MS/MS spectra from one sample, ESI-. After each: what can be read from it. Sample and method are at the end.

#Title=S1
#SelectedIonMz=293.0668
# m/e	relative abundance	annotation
138.0324	38	C7H6O3-•
139.0403	39	C7H7O3- (C7H6O4 lost)
203.0710	46	C12H11O3- (C2H2O4 lost)
221.0822	41	C12H13O4- (C2O3 lost)
293.0667	100	precursor
$$$$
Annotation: C14H13O7-; most likely C14H14O7 as [M-H]-. No structure assigned.

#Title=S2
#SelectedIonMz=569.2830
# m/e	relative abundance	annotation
99.0451	2	C5H7O2-
129.0555	3	C6H9O3-
129.0668	14	C5H9N2O2-
171.0775	16	C7H11N2O3-
173.0931	4	C7H13N2O3-
189.0880	10	C7H13N2O4-
202.0788	4
267.1348	3	C13H19N2O4-
283.1299	2	C13H19N2O5-
285.1455	13	C13H21N2O5-
301.1405	14	C13H21N2O6-
457.2302	2	C20H33N4O8- (C6H8O2 lost)
569.2830	100	precursor
$$$$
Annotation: Tentative composition C26H41N4O10-.

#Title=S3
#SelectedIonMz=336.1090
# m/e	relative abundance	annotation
202.0788	9
248.0932	14	C13H14NO4- (C3H4O3 lost)
292.1197	100	C15H18NO5- (CO2 lost)
336.1104	17	precursor
$$$$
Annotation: C16H18NO7-; most likely C16H19NO7 as [M-H]-. No structure assigned.

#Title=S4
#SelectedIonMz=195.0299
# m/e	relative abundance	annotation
79.0189	92	C5H3O- (C4H4O4 lost)
107.0502	52	C7H7O- (C2O4 lost)
109.0659	19
151.0402	98	C8H7O3- (CO2 lost)
151.0762	94
195.0302	100	precursor
$$$$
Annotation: C9H7O5-; most likely C9H8O5 as [M-H]-. No structure assigned.

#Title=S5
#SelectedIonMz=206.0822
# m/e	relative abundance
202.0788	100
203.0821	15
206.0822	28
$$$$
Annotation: Ion formula C11H12NO3-; adduct and structure open. A better scan would help confirm this. Much of the strong signal is not assigned to this ion.

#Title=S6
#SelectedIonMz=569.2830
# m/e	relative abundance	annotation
99.0451	2	C5H7O2-
129.0556	3	C6H9O3-
129.0668	14	C5H9N2O2-
171.0775	15	C7H11N2O3-
173.0930	4	C7H13N2O3-
189.0880	10	C7H13N2O4-
202.0788	8
267.1346	3	C13H19N2O4-
283.1301	2	C13H19N2O5-
285.1455	11	C13H21N2O5-
301.1403	13	C13H21N2O6-
439.2194	2	C20H31N4O7- (C6H10O3 lost)
457.2291	2	C20H33N4O8- (C6H8O2 lost)
569.2827	100	precursor
$$$$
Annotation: Tentative composition C26H41N4O10-.

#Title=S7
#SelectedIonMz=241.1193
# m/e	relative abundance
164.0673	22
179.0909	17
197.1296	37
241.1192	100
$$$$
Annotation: Tentative composition C11H17N2O4-. May be an in-source fragment.

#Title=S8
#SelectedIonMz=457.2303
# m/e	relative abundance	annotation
58.0293	2	C2H4NO-
61.9884	3
114.0563	2	C5H8NO2-
115.0515	3	C4H7N2O2-
127.0877	2	C6H11N2O-
171.0776	20	C7H11N2O3-
202.0788	5
209.1298	2	C11H17N2O2-
383.1936	11	C17H27N4O6- (C3H6O2 lost)
395.1937	6	C18H27N4O6- (C2H6O2 lost)
413.2043	22	C18H29N4O7- (C2H4O lost)
457.2311	100	precursor
$$$$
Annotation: Tentative composition C20H33N4O8-.

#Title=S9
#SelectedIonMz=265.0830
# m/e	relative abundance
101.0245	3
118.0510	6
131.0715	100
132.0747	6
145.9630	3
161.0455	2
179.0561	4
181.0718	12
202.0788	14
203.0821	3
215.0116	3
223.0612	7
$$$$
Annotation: Tentative composition C12H13N2O5-.

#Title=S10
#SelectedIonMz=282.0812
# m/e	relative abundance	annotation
120.0455	64	C7H6NO- (C6H10O3S lost)
180.0488	43	C9H10NOS- (C4H6O3 lost)
192.1033	5	C11H14NO2- (C2H2O2S lost)
202.0788	13
236.0933	5	C12H14NO4- (CH2S lost)
282.0801	100	precursor
$$$$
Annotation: C13H16NO4S-; most likely C13H17NO4S as [M-H]-. No structure assigned. A better scan would help confirm this.

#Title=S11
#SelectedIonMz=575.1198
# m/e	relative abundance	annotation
177.0193	5	C9H5O4-
243.0663	16	C14H11O4-
244.0696	2
287.0562	100	C15H11O6-
288.0594	17
575.1198	14	precursor
$$$$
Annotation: Tentative composition C30H23O12-.

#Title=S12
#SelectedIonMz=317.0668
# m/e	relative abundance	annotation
163.0612	8
165.0557	100	C9H9O3- (C7H4O4 lost)
166.0590	9
317.0668	6	precursor
$$$$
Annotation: C16H13O7-; most likely C16H14O7 as [M-H]-. No structure assigned.

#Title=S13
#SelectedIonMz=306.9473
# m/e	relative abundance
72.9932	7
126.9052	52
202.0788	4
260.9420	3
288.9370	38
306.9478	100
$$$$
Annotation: Likely inorganic or metal-containing ion.

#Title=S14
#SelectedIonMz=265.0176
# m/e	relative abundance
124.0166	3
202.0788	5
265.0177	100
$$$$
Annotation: C12H9O5S-; most likely C12H10O5S as [M-H]-. No structure assigned.

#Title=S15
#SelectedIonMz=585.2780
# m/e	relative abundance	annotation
129.0670	21	C5H9N2O2-
171.0775	23	C7H11N2O3-
301.1405	31	C13H21N2O6-
585.2785	100	precursor
$$$$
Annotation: C26H41N4O11-; most likely C26H42N4O11 as [M-H]-. No structure assigned.
Ranked candidates for C26H42N4O11 [M-H]-: CC(=O)NC(CCCN(O)C(=O)C=C(C)CCOC(=O)C(CCCN(O)C(=O)C=C(C)CCO)NC(C)=O)C(=O)O (in silico), p=17% | something else, p=83%

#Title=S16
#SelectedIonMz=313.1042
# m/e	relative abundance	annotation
112.0404	28	C5H6NO2-
269.1138	32	C12H17N2O5- (CO2 lost)
313.1031	100	precursor
$$$$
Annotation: Tentative composition C13H17N2O7-. A better scan would help confirm this.

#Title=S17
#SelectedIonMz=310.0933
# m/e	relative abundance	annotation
137.0611	38	C8H9O2- (C6H7NO5 lost)
161.0484	49	C9H7NO2-•
162.0562	19	C9H8NO2- (C5H8O5 lost)
176.0719	47	C10H10NO2- (C4H6O5 lost)
179.0587	24	C9H9NO3-•
181.0509	33	C9H9O4- (C5H7NO3 lost)
189.0434	47	C10H7NO3-•
202.0788	25
204.0669	33	C11H10NO3- (C3H6O4 lost)
220.0623	61	C11H10NO4- (C3H6O3 lost)
220.0985	50	C12H14NO3- (C2H2O4 lost)
264.0883	100	C13H14NO5- (CH2O2 lost)
266.0686	30
310.0946	41	precursor
$$$$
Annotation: Tentative composition C14H16NO7-.

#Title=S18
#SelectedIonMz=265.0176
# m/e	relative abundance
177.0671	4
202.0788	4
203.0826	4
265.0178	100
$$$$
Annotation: Ion formula C12H9O5S-; adduct and structure open. A better scan would help confirm this.

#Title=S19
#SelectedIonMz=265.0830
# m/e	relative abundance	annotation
94.0299	33	C5H4NO- (C7H9NO4 lost)
108.0217	37	C6H4O2-•
108.0456	100	C6H6NO- (C6H7NO4 lost)
120.0455	34	C7H6NO- (C5H7NO4 lost)
164.0354	32	C8H6NO3- (C4H7NO2 lost)
171.9836	60
191.0827	69	C10H11N2O2- (C2H2O3 lost)
202.0788	30
221.0933	39	C11H13N2O3- (CO2 lost)
265.0792	36
$$$$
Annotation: C12H13N2O5-; most likely C12H14N2O5 as [M-H]-. No structure assigned.

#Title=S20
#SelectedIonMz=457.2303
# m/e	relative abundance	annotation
58.0299	3	C2H4NO-
61.9884	4
74.0247	2	C2H4NO2-
114.0561	2	C5H8NO2-
115.0515	2	C4H7N2O2-
127.0877	3	C6H11N2O-
167.1188	2	C9H15N2O-
171.0776	22	C7H11N2O3-
202.0788	5
209.1297	2	C11H17N2O2-
383.1934	12	C17H27N4O6- (C3H6O2 lost)
395.1934	6	C18H27N4O6- (C2H6O2 lost)
413.2042	20	C18H29N4O7- (C2H4O lost)
457.2309	100	precursor
$$$$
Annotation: Tentative composition C20H33N4O8-.

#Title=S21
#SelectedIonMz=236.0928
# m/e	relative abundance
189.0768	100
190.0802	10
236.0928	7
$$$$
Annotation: Ion formula C12H14NO4-; adduct and structure open. A better scan would help confirm this. Much of the strong signal is not assigned to this ion.

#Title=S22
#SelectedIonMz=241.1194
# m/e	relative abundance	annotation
82.0299	4	C4H4NO- (C7H13NO3 lost)
141.1034	4	C7H13N2O- (C4H4O3 lost)
197.1296	33	C10H17N2O2- (CO2 lost)
202.0788	6
241.1196	100	precursor
$$$$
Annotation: C11H17N2O4-; most likely C11H18N2O4 as [M-H]-. No structure assigned. Likely class: Carboxylic acids and derivatives.
Ranked candidates for C11H18N2O4 [M-H]-: Pyroglutamylleucine, CC(C)CC(NC(=O)C1CCC(=O)N1)C(=O)O, p=38% | PyroglutamylIsoleucine, CCC(C)C(NC(=O)C1CCC(=O)N1)C(=O)O, p=13% | something else, p=49%

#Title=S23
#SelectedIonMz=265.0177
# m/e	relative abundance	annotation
124.0165	4	C6H4O3-•
202.0788	4
265.0177	100	precursor
$$$$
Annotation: C12H9O5S-; most likely C12H10O5S as [M-H]-. No structure assigned.
Ranked candidates for C12H10O5S [M-H]-: 5-(benzenesulfonyl)benzene-1,2,3-triol, O=S(=O)(c1ccccc1)c1cc(O)c(O)c(O)c1, p=12% | 2-(benzenesulfonyl)benzene-1,3,5-triol, O=S(=O)(c1ccccc1)c1c(O)cc(O)cc1O, p=8% | (3,5-dihydroxyphenyl) benzenesulfonate, O=S(=O)(Oc1cc(O)cc(O)c1)c1ccccc1, p=6% | 4-(benzenesulfonyl)benzene-1,2,3-triol, O=S(=O)(c1ccccc1)c1ccc(O)c(O)c1O, p=6% | something else, p=68%

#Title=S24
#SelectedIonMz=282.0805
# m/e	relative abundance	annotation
120.0455	63	C7H6NO- (C6H10O3S lost)
180.0487	40	C9H10NOS- (C4H6O3 lost)
202.0788	7
282.0804	100	precursor
$$$$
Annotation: C13H16NO4S-; most likely C13H17NO4S as [M-H]-. No structure assigned.
Ranked candidates for C13H17NO4S [M-H]-: 2-[2-(3-hydroxypropylsulfanyl)ethylcarbamoyl]benzoic acid, O=C(O)c1ccccc1C(=O)NCCSCCCO, p=10% | something else, p=90%

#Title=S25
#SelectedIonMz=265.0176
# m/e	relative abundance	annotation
124.0167	4	C6H4O3-•
202.0788	4
265.0179	100	precursor
$$$$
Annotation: C12H9O5S-; most likely C12H10O5S as [M-H]-. No structure assigned.
Ranked candidates for C12H10O5S [M-H]-: 5-(benzenesulfonyl)benzene-1,2,3-triol, O=S(=O)(c1ccccc1)c1cc(O)c(O)c(O)c1, p=12% | 2-(benzenesulfonyl)benzene-1,3,5-triol, O=S(=O)(c1ccccc1)c1c(O)cc(O)cc1O, p=8% | (3,5-dihydroxyphenyl) benzenesulfonate, O=S(=O)(Oc1cc(O)cc(O)c1)c1ccccc1, p=6% | 4-(benzenesulfonyl)benzene-1,2,3-triol, O=S(=O)(c1ccccc1)c1ccc(O)c(O)c1O, p=6% | something else, p=68%

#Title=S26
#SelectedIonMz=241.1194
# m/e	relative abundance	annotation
149.0456	2
151.0401	100	C8H7O3- (C3H10N2O lost)
152.0434	8
241.1194	24	precursor
$$$$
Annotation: Tentative composition C11H17N2O4-.

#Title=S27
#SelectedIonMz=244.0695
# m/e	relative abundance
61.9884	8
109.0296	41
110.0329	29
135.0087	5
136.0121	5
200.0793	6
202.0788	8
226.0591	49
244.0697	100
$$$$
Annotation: Ion formula C14H11O4-; adduct and structure open. What was isolated is the M+1 isotope of that ion.

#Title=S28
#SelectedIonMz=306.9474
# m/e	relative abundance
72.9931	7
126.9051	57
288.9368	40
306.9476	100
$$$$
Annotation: Likely inorganic or metal-containing ion.

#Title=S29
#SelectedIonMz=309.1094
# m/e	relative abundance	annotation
72.0090	28	C2H2NO2-
265.1194	45	C13H17N2O4- (CO2 lost)
273.1452	29
309.1087	100	precursor
$$$$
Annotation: Tentative composition C14H17N2O6-.
